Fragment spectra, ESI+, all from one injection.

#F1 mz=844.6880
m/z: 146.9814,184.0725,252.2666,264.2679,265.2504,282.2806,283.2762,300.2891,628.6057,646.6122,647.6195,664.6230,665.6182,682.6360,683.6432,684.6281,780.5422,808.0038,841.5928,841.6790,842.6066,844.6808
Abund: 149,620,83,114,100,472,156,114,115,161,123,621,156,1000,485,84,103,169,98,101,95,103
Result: Precursor loses C6H10O5 to 682.6360, C6H12O6 to 664.6230. Elutes at 743 s.

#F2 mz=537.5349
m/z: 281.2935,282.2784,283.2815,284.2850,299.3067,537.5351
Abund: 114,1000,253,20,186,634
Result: Tentatively N-[2-(hexadecanoylamino)ethyl]hexadecanamide, CCCCCCCCCCCCCCCC(=O)NCCNC(=O)CCCCCCCCCCCCCCC or a related isomer (C34H68N2O2, [M+H]+). Likely class: Fatty Acyls. Elutes at 752 s.
Peaks:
  m/z 281.2935 C18H37N2+
  m/z 282.2784 C18H36NO+
  m/z 537.5351 precursor
Chance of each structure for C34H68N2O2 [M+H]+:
  N-[2-(hexadecanoylamino)ethyl]hexadecanamide, CCCCCCCCCCCCCCCC(=O)NCCNC(=O)CCCCCCCCCCCCCCC (0.68)
  something else (0.32)

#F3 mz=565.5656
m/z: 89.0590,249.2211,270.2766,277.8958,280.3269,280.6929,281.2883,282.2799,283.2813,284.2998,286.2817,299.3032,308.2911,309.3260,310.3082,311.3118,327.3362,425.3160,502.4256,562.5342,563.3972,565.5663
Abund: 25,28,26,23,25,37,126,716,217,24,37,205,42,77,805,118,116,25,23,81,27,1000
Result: Ion formula probably C36H73N2O2+. Another ion of the same compound would help confirm this. Elutes at 756 s.
Peaks:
  m/z 282.2799 C18H36NO+
  m/z 299.3032 C18H39N2O+
  m/z 309.3260 C20H41N2+
  m/z 310.3082 C20H40NO+
  m/z 327.3362 C20H43N2O+
  m/z 565.5663 precursor

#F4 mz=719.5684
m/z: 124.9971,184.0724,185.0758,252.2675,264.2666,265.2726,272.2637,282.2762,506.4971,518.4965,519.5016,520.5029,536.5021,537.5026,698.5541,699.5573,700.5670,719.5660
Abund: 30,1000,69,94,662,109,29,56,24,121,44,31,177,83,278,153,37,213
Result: C39H80N2O7P+; most likely C39H79N2O7P as [M+H]+. No structure assigned. A better scan would help confirm this. Elutes at 756 s.
Peaks:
  m/z 184.0724 C5H15NO4P+
  m/z 252.2675 C17H34N+
  m/z 264.2666 C18H34N+
  m/z 282.2762 C18H36NO+
  m/z 536.5021 C34H66NO3+
  m/z 719.5660 precursor

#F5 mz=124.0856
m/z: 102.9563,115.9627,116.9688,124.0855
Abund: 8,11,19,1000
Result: Reads as inorganic or metal-containing ion. Elutes at 757 s.

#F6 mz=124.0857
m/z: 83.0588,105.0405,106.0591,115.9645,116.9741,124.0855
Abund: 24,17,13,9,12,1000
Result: Reads as inorganic or metal-containing ion. A better scan would help confirm this. Elutes at 759 s.

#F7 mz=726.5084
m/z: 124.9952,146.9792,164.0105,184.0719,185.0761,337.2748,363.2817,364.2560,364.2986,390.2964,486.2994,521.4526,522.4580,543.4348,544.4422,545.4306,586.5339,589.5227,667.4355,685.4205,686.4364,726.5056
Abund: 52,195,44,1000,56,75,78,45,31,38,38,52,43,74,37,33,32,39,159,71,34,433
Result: Likely the lipid PC 32:4 (C40H72NO8P, [M+H]+). Elutes at 765 s.
Peaks:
  m/z 164.0105 C4H7NO4P+
  m/z 184.0719 C5H15NO4P+
  m/z 521.4526 C33H61O4+
  m/z 543.4348 C35H59O4+
  m/z 726.5056 precursor

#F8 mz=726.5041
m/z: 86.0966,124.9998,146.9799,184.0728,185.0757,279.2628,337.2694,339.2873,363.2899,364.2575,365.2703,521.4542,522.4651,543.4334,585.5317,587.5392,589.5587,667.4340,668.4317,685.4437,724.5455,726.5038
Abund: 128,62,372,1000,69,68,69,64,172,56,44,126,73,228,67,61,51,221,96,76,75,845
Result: Ion formula probably C40H73NO8P+. A better scan would help confirm this. Elutes at 766 s.
Peaks:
  m/z 86.0966 C5H12N+
  m/z 124.9998 C2H6O4P+
  m/z 184.0728 C5H15NO4P+
  m/z 339.2873 C21H39O3+
  m/z 364.2575 C18H39NO4P+
  m/z 521.4542 C33H61O4+
  m/z 587.5392 C39H71O3+
  m/z 667.4340 C37H64O8P+ (loss of C3H9N)
  m/z 726.5038 precursor

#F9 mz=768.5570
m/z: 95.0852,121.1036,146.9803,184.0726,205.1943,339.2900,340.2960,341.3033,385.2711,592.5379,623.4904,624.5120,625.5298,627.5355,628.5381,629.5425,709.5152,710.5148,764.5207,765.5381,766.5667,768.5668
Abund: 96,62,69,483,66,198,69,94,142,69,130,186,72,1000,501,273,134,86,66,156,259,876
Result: Precursor loses C2H8NO4P to 627.5355. Elutes at 766 s.

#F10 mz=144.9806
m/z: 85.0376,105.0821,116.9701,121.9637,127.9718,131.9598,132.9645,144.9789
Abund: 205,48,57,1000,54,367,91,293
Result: Reads as inorganic or metal-containing ion. A better scan would help confirm this. Elutes at 767 s.

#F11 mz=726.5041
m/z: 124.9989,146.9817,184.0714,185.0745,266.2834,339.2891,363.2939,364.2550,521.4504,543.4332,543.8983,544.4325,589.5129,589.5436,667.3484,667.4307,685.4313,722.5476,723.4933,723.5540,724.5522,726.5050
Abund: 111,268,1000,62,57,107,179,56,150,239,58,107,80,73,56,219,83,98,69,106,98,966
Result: Ion formula probably C40H73NO8P+. Likely class: Glycerophospholipids. A better scan would help confirm this. Elutes at 768 s.
Peaks:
  m/z 124.9989 C2H6O4P+
  m/z 184.0714 C5H15NO4P+
  m/z 266.2834 C18H36N+
  m/z 339.2891 C21H39O3+
  m/z 544.4325 C34H58NO4+
  m/z 589.5129 C38H69O4+
  m/z 667.4307 C37H64O8P+ (loss of C3H9N)
  m/z 726.5050 precursor

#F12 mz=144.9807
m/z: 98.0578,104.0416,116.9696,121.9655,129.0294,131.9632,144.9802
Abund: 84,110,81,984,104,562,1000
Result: Reads as inorganic or metal-containing ion. A better scan would help confirm this. Elutes at 768 s.

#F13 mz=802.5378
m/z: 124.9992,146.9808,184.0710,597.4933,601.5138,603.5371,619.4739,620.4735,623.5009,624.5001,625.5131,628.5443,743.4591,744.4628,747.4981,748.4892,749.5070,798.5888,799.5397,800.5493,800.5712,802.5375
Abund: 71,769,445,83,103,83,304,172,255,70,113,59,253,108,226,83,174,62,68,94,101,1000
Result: Ion formula probably C46H77NO8P+. Likely class: Glycerophospholipids. A better scan would help confirm this. Elutes at 773 s.
Peaks:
  m/z 124.9992 C2H6O4P+
  m/z 184.0710 C9H12O4+•
  m/z 601.5138 C39H69O4+
  m/z 743.4591 C43H68O8P+ (loss of C3H9N)
  m/z 747.4981 C46H70NO5P+•
  m/z 748.4892 C42H71NO8P+ (loss of C4H6)
  m/z 749.5070 C43H74O8P+ (loss of C3H3N)
  m/z 802.5375 precursor

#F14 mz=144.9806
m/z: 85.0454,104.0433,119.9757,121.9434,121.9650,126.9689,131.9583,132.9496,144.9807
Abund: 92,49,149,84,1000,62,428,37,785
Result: Reads as inorganic or metal-containing ion. Elutes at 773 s.

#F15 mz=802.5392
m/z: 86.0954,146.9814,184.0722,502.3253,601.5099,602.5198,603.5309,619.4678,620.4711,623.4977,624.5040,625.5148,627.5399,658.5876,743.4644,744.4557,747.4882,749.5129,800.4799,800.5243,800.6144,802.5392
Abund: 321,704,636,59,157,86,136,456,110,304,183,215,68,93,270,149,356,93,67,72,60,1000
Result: Ion formula probably C46H77NO8P+. Likely class: Glycerophospholipids. A better scan would help confirm this. Elutes at 775 s.
Peaks:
  m/z 86.0954 C5H12N+
  m/z 184.0722 C5H15NO4P+
  m/z 502.3253 C26H49NO6P+
  m/z 603.5309 C39H71O4+
  m/z 743.4644 C43H68O8P+ (loss of C3H9N)
  m/z 744.4557 C42H67NO8P+ (loss of C4H10)
  m/z 747.4882 C43H72O8P+ (loss of C3H5N)
  m/z 802.5392 precursor

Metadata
Sample origin: Mus musculus
Acquired on: Bruker impact HD (Q-TOF)
Study design: Untargeted metabolomics of maternal and fetal samples from mice at embryonic day 15.5 in a maternal immune stimulation (MIA) pregnancy model.
This injection: time: embryonic day 15.5
Title: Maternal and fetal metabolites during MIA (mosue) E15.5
